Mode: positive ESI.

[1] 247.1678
strong (>30%): 124.0869 [C6H10N3+] 148.0869 [C8H10N3+]
medium (5-30%): 107.0593 [C6H7N2+] 125.0886 165.1136 [C8H13N4+] 189.1147 [C10H13N4+]
weak (<5%): 149.0884 166.1154 206.1408
Identity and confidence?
Ion formula probably C12H19N6+. Confidence 0.74. Elutes at 855 s.

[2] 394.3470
strong (>30%): 394.3458 [precursor]
medium (5-30%): 134.0956 [C9H12N+] 135.0994 322.2556 [C23H32N+ (*C(C)(C)c1ccc(Nc2ccc(C(C)(C)CC(C)(C)C)cc2)cc1)] 323.2585
weak (<5%): 106.0640 [C7H8N+]
Identity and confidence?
Likely DODPA, CC(C)(C)CC(C)(C)c1ccc(Nc2ccc(C(C)(C)CC(C)(C)C)cc2)cc1 (C28H43N, [M+H]+). Likely class: Benzene and substituted derivatives. Confidence 0.70. Elutes at 719 s.
Chance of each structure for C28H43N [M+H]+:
- DODPA, CC(C)(C)CC(C)(C)c1ccc(Nc2ccc(C(C)(C)CC(C)(C)C)cc2)cc1, p=0.70
- CCCCCC(C)(C)c1ccc(Nc2ccc(C(C)(C)CCCCC)cc2)cc1, p=0.12
- CCC(C)(C)C(C)(C)c1ccc(Nc2ccc(C(C)(C)C(C)(C)CC)cc2)cc1, p=0.04
- something else, p=0.14

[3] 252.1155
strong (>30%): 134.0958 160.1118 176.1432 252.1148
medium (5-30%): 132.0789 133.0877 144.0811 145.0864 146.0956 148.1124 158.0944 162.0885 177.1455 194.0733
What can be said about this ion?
Tentative formulas, best first: C12H18N3OS+ 0.24. Elutes at 854 s.

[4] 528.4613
strong (>30%): 227.2002 [C14H27O2+]
medium (5-30%): 228.2039 255.2302 [C16H31O2+] 528.4576 [precursor]
weak (<5%): 229.2032
Identity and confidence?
Likely formula C31H62NO5 ([M]+, ion C31H62NO5+). Confidence 0.79. Elutes at 611 s.
Chance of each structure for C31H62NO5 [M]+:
- bis(2-dodecanoyloxyethyl)-(2-hydroxyethyl)-methylazanium, CCCCCCCCCCCC(=O)OCC[N+](C)(CCO)CCOC(=O)CCCCCCCCCCC, p=0.47
- something else, p=0.53

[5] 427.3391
strong (>30%): 427.3379 [precursor]
medium (5-30%): 339.3259 [C22H43O2+]
weak (<5%): 311.2939 [C20H39O2+] 340.3293
What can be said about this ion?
[M+Na]+ of C23H48O5; a weak lead is 2-[2-[2-(2-pentadecoxyethoxy)ethoxy]ethoxy]ethanol, CCCCCCCCCCCCCCCOCCOCCOCCOCCO or something close to it. Likely class: Organooxygen compounds. Another ion of the same compound would help confirm this. Confidence 0.63. Elutes at 604 s.

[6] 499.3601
strong (>30%): 499.3592 [precursor]
medium (5-30%): 171.1374 [C10H19O2+] 283.2626 [C18H35O2+] 284.2666
weak (<5%): 255.2290 [C16H31O2+]
Best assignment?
Likely formula C26H52O7 ([M+Na]+, ion C26H52NaO7+). Confidence 0.79. Elutes at 623 s.
Chance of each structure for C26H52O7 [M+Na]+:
- CCCCCCCCCCCCCCCC(=O)OCCOCCOCCOCCOCCO, p=0.46
- CCCCCCCCOCCOCCOCCOCCOCCOC(=O)CCCCCCC, p=0.07
- something else, p=0.47

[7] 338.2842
strong (>30%): 134.0951 [C9H12N+] 338.2838 [precursor]
medium (5-30%): 267.1972
weak (<5%): 256.2687
What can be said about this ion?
Likely CC(C)(C)CC(C)(C)c1ccc(Nc2ccc(C(C)(C)C)cc2)cc1 (C24H35N, [M+H]+). Likely class: Benzene and substituted derivatives. This scan alone may not settle the call. Confidence 0.70. Elutes at 661 s.
Chance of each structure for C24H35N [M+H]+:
- CC(C)(C)CC(C)(C)c1ccc(Nc2ccc(C(C)(C)C)cc2)cc1, p=0.70
- something else, p=0.30

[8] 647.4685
strong (>30%): 647.4686 [precursor]
medium (5-30%): 133.0845 [C6H13O3+]
weak (<5%): 144.0728 166.0881 177.1104 [C8H17O4+] 333.1803
Identity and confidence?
Likely formula C33H68O10 ([M+Na]+, ion C33H68NaO10+). This scan alone may not settle the call. Confidence 0.71. Elutes at 597 s.
Chance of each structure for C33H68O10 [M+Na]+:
- CCCCCCCCCCCCCCCOCCOCCOCCOCCOCCOCCOCCOCCOCCO, p=0.15
- CCCCCCCCCCCCOCC(C)OCC(C)OCC(C)OCCOCCOCCOCCOCCOCCO, p=0.06
- CCCCCCCCCCCCCOCCOCCOCCOCCOCCOCCOCCOCCOCCOCC, p=0.05
- something else, p=0.74

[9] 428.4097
strong (>30%): 339.3254 [C22H43O2+]
medium (5-30%): 340.3290 341.3296 428.4098 [precursor]
weak (<5%): 109.1010 311.2958
Best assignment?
Likely formula C26H54NO3 ([M]+, ion C26H54NO3+). Confidence 0.81. Elutes at 595 s.
Chance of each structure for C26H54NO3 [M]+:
- CCCCCCCCCCCCCCCCCCCC(=O)OCC[N+](C)(C)CCO (in silico), p=0.17
- something else, p=0.83

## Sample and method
Study organism: Homo sapiens
MS platform: maXis
Health: no asthma
Material: child mattress dust
Study: Mattress Dust
Repository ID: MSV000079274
